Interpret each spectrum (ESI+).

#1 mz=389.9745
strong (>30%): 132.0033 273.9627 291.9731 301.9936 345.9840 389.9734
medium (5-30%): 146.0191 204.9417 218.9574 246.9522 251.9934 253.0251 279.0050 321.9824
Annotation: Precursor loses CO2 to 345.9840. Tentative formulas, best first: C10H9NNaO12S+ (score 0.09, explains 81%). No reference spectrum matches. Observed at 40 s.

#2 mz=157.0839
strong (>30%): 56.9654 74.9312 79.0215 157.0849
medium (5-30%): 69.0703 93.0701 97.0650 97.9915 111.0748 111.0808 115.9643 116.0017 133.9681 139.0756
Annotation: Ion formula probably C6H14NaO3+. This spectrum alone may not be enough to confirm it. Much of the strong signal is not assigned to this ion. Observed at 41 s.

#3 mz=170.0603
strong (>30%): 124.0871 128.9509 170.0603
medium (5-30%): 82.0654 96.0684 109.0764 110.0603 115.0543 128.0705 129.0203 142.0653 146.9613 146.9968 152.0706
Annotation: Ion formula C11H8NO+; adduct and structure open. This scan alone may not settle the call. Observed at 42 s.

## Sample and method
Organism: Mus musculus
Acquired on: Q Exactive
Study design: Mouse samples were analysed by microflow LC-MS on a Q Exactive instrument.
Preparation in this study: Microflow LC on a Q Exactive.
Method: microflow LC, Q Exactive
Data set: 07192021 samples QE data
